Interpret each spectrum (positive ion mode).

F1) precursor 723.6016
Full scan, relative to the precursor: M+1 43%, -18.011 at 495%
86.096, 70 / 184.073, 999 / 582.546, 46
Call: Best ion formula, uncertain: C39H84N2O7P+. This ion alone may not settle the call. Elutes at 19.5 min. Collision energy 30.

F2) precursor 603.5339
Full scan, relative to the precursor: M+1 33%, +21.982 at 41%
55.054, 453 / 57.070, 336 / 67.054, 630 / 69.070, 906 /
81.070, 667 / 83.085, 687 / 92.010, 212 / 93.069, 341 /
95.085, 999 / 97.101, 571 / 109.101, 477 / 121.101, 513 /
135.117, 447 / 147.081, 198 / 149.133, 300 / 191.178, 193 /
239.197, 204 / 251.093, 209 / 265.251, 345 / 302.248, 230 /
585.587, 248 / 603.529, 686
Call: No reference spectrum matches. Formula candidates: C39H71O4+ 0.85. The first would be C39H70O4 as [M+H]+. Assuming C39H71O4+: main product ions: 97.101 C7H13+, 95.085 C7H11+, 83.085 C6H11+, 81.070 C6H9+, 69.070 C5H9+, 67.054 C5H7+. Elutes at 19.5 min. Collision energy 30.

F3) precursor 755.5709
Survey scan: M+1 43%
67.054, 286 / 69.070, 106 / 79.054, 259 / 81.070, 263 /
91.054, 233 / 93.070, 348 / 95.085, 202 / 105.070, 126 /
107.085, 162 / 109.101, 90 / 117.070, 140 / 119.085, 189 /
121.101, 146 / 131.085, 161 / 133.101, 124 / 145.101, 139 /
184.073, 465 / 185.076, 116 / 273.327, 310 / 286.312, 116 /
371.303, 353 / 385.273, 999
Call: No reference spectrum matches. Formula candidates: C42H80N2O7P+ 0.16. By mass alone: 119.085 C9H11+, 107.085 C8H11+, 95.085 C7H11+, 93.070 C7H9+, 91.054 C7H7+, 81.070 C6H9+, 79.054 C6H7+, 67.054 C5H7+. Commonly read as 91.054 (benzyl or tropylium), though other structures fit. Elutes at 19.5 min. Collision energy 30.

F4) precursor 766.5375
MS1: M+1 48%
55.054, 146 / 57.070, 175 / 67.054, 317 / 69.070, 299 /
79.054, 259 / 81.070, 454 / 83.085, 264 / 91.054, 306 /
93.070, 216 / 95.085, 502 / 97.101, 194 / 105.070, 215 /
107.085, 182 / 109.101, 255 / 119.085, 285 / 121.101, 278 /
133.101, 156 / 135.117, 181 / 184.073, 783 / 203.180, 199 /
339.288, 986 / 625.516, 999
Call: Peaks explained: 339.288 C21H39O3+, 184.073 C5H15NO4P+, 95.085 C7H11+, 91.054 C7H7+, 81.070 C6H9+, 67.054 C5H7+. Ion formula C43H77NO8P+; adduct and structure open. Likely class: Glycerophospholipids. Elutes at 19.6 min. Collision energy 30.

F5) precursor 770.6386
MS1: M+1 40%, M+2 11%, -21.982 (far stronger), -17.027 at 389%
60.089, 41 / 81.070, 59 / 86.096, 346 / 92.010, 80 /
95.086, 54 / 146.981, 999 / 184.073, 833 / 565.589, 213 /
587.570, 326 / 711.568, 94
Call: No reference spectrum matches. No confident formula. By mass alone: 95.086 C7H11+, 86.096 C5H12N+, 81.070 C6H9+. Elutes at 19.6 min. Collision energy 30.

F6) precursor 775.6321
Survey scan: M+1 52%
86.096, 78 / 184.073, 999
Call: Assigned ions: 184.073 C5H15NO4P+, 86.096 C5H12N+. Likely the lipid SM 38:1;O3 (C43H88N2O7P, [M]+). Elutes at 19.7 min. Collision energy 30.

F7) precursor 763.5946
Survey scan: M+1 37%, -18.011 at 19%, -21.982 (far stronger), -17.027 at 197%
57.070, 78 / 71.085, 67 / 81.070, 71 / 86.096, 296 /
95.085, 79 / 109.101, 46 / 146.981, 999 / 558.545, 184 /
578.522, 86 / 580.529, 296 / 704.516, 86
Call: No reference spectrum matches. No confident formula. By mass alone: 95.085 C7H11+, 86.096 C5H12N+, 81.070 C6H9+, 71.085 C5H11+, 57.070 C4H9+. Elutes at 19.8 min. Collision energy 30.

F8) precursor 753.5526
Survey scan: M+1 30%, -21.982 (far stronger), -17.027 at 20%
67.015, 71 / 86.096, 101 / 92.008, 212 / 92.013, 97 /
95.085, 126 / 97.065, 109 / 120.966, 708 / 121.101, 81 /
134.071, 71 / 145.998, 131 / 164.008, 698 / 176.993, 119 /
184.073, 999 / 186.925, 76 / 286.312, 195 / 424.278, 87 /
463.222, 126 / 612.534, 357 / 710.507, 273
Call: Best ion formula, uncertain: C42H78N2O7P+. This ion alone may not settle the call. Elutes at 19.8 min. Collision energy 30.

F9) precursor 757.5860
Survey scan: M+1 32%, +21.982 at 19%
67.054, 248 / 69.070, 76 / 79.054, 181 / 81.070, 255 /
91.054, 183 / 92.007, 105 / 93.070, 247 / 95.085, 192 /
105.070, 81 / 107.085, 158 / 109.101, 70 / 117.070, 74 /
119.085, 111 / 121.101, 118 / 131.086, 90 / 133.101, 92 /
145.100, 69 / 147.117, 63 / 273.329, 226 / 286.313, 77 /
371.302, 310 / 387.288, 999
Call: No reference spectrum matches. Formula candidates: C42H82N2O7P+ 0.24. By mass alone: 121.101 C9H13+, 107.085 C8H11+, 95.085 C7H11+, 93.070 C7H9+, 91.054 C7H7+, 81.070 C6H9+, 79.054 C6H7+, 67.054 C5H7+. Commonly read as 91.054 (benzyl or tropylium), though other structures fit. Elutes at 19.8 min. Collision energy 30.

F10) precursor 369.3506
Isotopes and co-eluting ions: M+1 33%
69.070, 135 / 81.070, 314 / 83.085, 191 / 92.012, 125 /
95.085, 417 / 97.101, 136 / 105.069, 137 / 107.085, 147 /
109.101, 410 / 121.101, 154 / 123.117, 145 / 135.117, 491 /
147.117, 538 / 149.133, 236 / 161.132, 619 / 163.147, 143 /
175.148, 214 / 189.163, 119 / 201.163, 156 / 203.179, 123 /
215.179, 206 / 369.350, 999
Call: [M+H-2H2O]+ of C27H48O2; a weak lead is 5-beta-cholestan-3-beta,6-beta-diol, CC(C)CCCC(C)C1CCC2C3CC(O)C4CC(O)CCC4(C)C3CCC12C or something close to it. Likely class: Steroids and steroid derivatives. Elutes at 19.8 min. Collision energy 30.
Candidates, with the chance of each: Cholesterol, CC(C)CCCC(C)C1CCC2C3CC=C4CC(O)CCC4(C)C3CCC12C as [M+H-H2O]+ (0.30) | 5-beta-cholestan-3-beta,6-beta-diol, CC(C)CCCC(C)C1CCC2C3CC(O)C4CC(O)CCC4(C)C3CCC12C as [M+H-2H2O]+ (0.05) | not listed (0.65)

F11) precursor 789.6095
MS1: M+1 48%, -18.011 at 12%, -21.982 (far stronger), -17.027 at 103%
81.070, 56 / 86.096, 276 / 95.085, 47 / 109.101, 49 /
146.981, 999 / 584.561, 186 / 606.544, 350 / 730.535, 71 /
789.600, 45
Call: Best ion formula, uncertain: C43H86N2O8P+. This ion alone may not settle the call. Elutes at 19.8 min. Collision energy 30.

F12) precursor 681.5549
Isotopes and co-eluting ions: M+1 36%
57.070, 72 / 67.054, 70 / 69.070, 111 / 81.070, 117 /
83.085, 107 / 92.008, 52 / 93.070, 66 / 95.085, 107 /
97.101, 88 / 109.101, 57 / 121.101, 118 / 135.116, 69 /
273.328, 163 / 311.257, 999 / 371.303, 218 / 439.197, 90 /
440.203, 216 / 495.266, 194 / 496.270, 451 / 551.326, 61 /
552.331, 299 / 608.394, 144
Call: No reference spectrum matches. No confident formula. By mass alone: 121.101 C9H13+, 97.101 C7H13+, 95.085 C7H11+, 83.085 C6H11+, 81.070 C6H9+, 69.070 C5H9+, 67.054 C5H7+, 57.070 C4H9+. Elutes at 19.8 min. Collision energy 30.

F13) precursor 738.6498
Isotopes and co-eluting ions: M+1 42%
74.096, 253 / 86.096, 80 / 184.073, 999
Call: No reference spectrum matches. Formula candidates: C45H89NO4P+ 0.26. By mass alone: 86.096 C5H12N+, 74.096 C4H12N+. Elutes at 19.9 min. Collision energy 30.

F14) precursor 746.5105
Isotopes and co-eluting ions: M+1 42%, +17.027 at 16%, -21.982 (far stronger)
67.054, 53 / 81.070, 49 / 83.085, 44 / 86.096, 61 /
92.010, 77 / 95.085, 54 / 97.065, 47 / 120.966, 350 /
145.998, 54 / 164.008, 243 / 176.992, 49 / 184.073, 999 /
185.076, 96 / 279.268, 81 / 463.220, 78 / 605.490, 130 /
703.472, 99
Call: Main product ions: 279.268 C19H35O+, 164.008 C2H8NNaO4P+. Best ion formula, uncertain: C41H74NNaO7P+. Likely class: Glycerophospholipids. Elutes at 19.9 min. Collision energy 30.

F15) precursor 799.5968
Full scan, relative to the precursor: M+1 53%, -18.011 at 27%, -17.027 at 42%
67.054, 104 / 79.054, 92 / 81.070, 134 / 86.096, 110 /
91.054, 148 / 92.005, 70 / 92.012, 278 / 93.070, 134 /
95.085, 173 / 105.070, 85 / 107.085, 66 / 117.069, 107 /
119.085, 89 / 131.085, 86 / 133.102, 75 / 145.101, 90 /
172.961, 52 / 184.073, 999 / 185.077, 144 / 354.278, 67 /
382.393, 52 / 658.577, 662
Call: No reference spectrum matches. No confident formula. Mass differences fit C2H8NO4P to 658.577. By mass alone: 117.069 C9H9+, 95.085 C7H11+, 93.070 C7H9+, 91.054 C7H7+, 86.096 C5H12N+, 81.070 C6H9+, 79.054 C6H7+, 67.054 C5H7+. Elutes at 19.9 min. Collision energy 30.

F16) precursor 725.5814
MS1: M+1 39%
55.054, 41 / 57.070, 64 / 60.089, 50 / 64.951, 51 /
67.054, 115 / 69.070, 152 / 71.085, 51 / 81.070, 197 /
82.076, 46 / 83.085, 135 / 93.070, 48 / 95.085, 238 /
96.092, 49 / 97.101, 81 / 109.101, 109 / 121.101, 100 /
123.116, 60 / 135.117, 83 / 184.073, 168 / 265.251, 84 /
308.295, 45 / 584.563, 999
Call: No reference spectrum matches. Formula candidates: C43H82O6P+ 0.21; C45H77N2O5+ 0.18. Mass differences fit C2H8NO4P to 584.563. By mass alone: 135.117 C10H15+, 121.101 C9H13+, 109.101 C8H13+, 95.085 C7H11+, 83.085 C6H11+, 81.070 C6H9+, 69.070 C5H9+, 67.054 C5H7+. Elutes at 20.1 min. Collision energy 30.

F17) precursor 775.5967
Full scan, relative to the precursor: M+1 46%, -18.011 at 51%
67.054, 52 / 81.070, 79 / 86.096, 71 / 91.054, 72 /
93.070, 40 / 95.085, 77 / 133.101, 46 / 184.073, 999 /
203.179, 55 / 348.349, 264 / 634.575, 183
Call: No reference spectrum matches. No confident formula. Mass differences fit C2H8NO4P to 634.575. By mass alone: 95.085 C7H11+, 91.054 C7H7+, 86.096 C5H12N+, 81.070 C6H9+, 67.054 C5H7+. Elutes at 20.1 min. Collision energy 30.

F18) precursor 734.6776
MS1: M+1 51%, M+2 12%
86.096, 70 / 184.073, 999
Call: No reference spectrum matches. Formula candidates: C43H93NO5P+ 0.42. By mass alone: 86.096 C5H12N+. Elutes at 20.2 min. Collision energy 30.

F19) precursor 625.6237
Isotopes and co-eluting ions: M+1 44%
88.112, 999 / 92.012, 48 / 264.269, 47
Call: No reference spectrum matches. Formula candidates: C39H81N2O3+ 0.49. By mass alone: 88.112 C5H14N+. Elutes at 20.2 min. Collision energy 30.

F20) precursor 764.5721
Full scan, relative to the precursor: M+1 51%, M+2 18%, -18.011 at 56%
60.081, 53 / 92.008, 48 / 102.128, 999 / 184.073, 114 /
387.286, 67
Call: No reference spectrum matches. No confident formula. By mass alone: 102.128 C6H16N+, 60.081 C3H10N+. Elutes at 20.2 min. Collision energy 30.

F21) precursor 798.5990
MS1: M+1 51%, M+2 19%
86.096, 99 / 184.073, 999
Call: Assigned ions: 184.073 C5H15NO4P+, 86.096 C5H12N+. Best ion formula, uncertain: C45H85NO8P+. Likely class: Glycerophospholipids. Elutes at 20.3 min. Collision energy 30.

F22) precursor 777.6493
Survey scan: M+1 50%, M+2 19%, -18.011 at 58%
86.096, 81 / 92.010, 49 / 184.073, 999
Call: Fragment formulas: 184.073 C5H15NO4P+, 86.096 C5H12N+. Tentatively the lipid PC O-35:1 (C43H86NO7P, [M+NH4]+). Elutes at 20.3 min. Collision energy 30.

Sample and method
Species: Mus musculus
MS platform: Thermo Q Exactive Orbitrap
Preparation in this study: Modified Folch extraction (methanol/chloroform/water 5:5:2) with internal standards; UHPLC on Accucore C30 column, Q Exactive Orbitrap, positive mode, full MS 200-2000 m/z with data-dependent MS2.
Cobalamin: 500 nM
Treatment: iso-FA 16:0[D7] tracer
Strain: 3T3-L1
Material: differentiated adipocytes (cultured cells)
Time: 96 h
Dose: 100 uM
Genotype: Bckdha knockout
Data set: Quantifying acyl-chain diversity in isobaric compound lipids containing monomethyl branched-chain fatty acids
